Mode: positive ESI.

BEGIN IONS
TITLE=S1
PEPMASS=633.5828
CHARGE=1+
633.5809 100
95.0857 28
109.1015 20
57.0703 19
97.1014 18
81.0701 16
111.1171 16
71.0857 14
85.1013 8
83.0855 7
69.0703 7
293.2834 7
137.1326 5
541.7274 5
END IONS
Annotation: Tentative composition C41H77O4+. Class: Glycerolipids. Confidence 0.81.
Peaks: 633.5809 precursor; 293.2834 C20H37O+; 137.1326 C10H17+; 111.1171 C8H15+; 109.1015 C8H13+; 97.1014 C7H13+; 95.0857 C7H11+; 85.1013 C6H13+; 83.0855 C6H11+; 81.0701 C6H9+; 71.0857 C5H11+; 69.0703 C5H9+; 57.0703 C4H9+

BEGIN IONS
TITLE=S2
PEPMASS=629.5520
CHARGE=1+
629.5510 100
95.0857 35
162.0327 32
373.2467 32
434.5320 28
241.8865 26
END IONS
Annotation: Tentative composition C39H74NaO4+. Another ion of the same compound would help confirm this.

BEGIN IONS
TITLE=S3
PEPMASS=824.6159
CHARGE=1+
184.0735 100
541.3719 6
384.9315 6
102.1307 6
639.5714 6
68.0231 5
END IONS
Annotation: Tentative composition C47H87NO8P+. Confidence 0.89.
Peaks: 639.5714 C43H75O3+; 184.0735 C5H15NO4P+

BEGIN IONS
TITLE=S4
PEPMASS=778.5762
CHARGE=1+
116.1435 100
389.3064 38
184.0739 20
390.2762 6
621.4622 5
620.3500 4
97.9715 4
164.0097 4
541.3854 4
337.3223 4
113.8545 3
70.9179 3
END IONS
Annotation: Tentative composition C45H81NO7P+.
Peaks: 621.4622 C37H66O5P+; 390.2762 C20H41NO4P+; 389.3064 C25H41O3+; 184.0739 C5H15NO4P+; 116.1435 C7H18N+

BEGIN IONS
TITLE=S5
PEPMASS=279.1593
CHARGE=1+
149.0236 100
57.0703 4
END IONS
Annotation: C16H23O4+; most likely C16H22O4 as [M+H]+. No structure assigned. Confidence 0.79.
Structure candidates for C16H22O4 [M+H]+, most likely first: Dibutyl phthalate, CCCCOC(=O)c1ccccc1C(=O)OCCCC: 47%; Octyl hydrogen phthalate, CCCCCCCCOC(=O)c1ccccc1C(=O)O: 12%; Diisobutyl phthalate, CC(C)COC(=O)c1ccccc1C(=O)OCC(C)C: 6%; Butyl isobutyl phthalate, CCCCOC(=O)c1ccccc1C(=O)OCC(C)C: 5%; other: 30%
Peaks: 149.0236 C8H5O3+; 57.0703 C4H9+

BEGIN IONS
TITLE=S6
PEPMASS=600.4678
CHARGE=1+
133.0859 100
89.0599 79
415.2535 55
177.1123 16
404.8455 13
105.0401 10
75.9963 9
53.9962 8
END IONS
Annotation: Likely Polidocanol, CCCCCCCCCCCCOCCOCCOCCOCCOCCOCCOCCOCCOCCO or a close isomer (C30H62O10, [M+NH4]+). Class: Organooxygen compounds. Confidence 0.83.
Structure candidates for C30H62O10 [M+NH4]+, most likely first: Polidocanol, CCCCCCCCCCCCOCCOCCOCCOCCOCCOCCOCCOCCOCCO: 83%; other: 17%
Peaks: 415.2535 C18H39O10+; 177.1123 C8H17O4+; 133.0859 C6H13O3+; 89.0599 C4H9O2+

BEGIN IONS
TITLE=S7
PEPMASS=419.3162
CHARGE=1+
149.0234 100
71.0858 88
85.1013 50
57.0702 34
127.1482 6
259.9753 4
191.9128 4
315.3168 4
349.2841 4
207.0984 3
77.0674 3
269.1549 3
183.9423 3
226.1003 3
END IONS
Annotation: Formula candidates: C26H43O4+ (71% of fragment height). If right, neutral C26H42O4, [M+H]+. Under C26H43O4+: peaks explained: 149.0234 C8H5O3+, 127.1482 C9H19+, 85.1013 C6H13+, 71.0858 C5H11+, 57.0702 C4H9+. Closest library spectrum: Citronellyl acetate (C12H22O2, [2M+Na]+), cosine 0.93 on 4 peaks; too weak to name it.

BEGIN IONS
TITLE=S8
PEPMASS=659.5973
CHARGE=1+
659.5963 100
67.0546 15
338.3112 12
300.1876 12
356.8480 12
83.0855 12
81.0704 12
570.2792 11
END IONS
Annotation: Tentative composition C43H79O4+.

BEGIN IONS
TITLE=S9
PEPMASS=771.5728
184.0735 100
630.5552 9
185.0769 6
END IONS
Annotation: The ion is C43H81NO8P+. Class: Glycerophospholipids. The selected precursor is its M+1 isotope peak. Confidence 0.97.

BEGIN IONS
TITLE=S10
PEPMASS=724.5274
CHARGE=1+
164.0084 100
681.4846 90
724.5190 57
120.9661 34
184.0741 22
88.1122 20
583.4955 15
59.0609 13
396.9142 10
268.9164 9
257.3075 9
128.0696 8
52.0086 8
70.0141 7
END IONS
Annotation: Low-mass fragments fit 88.1122 C5H14N+, 59.0609 C2H7N2+.

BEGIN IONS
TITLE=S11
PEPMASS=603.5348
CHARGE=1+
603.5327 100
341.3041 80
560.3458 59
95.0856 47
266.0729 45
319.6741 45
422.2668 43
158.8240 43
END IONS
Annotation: Tentative composition C39H71O4+.

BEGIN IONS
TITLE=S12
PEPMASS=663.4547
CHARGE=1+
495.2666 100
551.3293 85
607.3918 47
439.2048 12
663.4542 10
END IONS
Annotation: Likely Tris(2,4-di-tert-butylphenyl)phosphate, CC(C)(C)c1ccc(OP(=O)(Oc2ccc(C(C)(C)C)cc2C(C)(C)C)Oc2ccc(C(C)(C)C)cc2C(C)(C)C)c(C(C)(C)C)c1 (C42H63O4P, [M+H]+). Confidence 0.80.
Structure candidates for C42H63O4P [M+H]+, most likely first: Tris(2,4-di-tert-butylphenyl)phosphate, CC(C)(C)c1ccc(OP(=O)(Oc2ccc(C(C)(C)C)cc2C(C)(C)C)Oc2ccc(C(C)(C)C)cc2C(C)(C)C)c(C(C)(C)C)c1: 80%; tris(3,5-ditert-butylphenyl) phosphate, CC(C)(C)c1cc(OP(=O)(Oc2cc(C(C)(C)C)cc(C(C)(C)C)c2)Oc2cc(C(C)(C)C)cc(C(C)(C)C)c2)cc(C(C)(C)C)c1: 4%; other: 16%
Peaks: 663.4542 precursor; 607.3918 C38H56O4P+ (C4H8 lost); 551.3293 C34H48O4P+; 495.2666 C30H40O4P+; 439.2048 C26H32O4P+

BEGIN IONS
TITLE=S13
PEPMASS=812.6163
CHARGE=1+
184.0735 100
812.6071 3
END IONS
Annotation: C46H87NO8P+; most likely C46H86NO8P as [M+H]+. No structure assigned. Confidence 0.89.
Peaks: 184.0735 C5H15NO4P+

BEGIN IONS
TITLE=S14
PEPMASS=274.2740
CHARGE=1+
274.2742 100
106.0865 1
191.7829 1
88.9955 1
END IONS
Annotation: The ion is C16H36NO2+.

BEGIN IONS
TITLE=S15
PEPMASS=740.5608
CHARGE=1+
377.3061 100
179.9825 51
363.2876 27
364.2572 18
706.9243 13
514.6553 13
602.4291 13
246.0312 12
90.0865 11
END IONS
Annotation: Tentative composition C42H79NO7P+. Class: Glycerophospholipids. Confidence 0.86.
Peaks: 377.3061 C24H41O3+; 246.0312 C12H9NO3P+

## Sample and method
Sample origin: Homo sapiens
Acquired on: Thermo Q Exactive Orbitrap
Study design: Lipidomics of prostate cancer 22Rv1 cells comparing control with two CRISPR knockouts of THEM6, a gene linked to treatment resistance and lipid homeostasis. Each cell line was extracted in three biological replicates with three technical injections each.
Genotype: wild type control
Material: prostate cancer cells
Extract: butanol-methanol 1:1
Strain: 22Rv1
Run details: condition: 22rv1_CTL
Study: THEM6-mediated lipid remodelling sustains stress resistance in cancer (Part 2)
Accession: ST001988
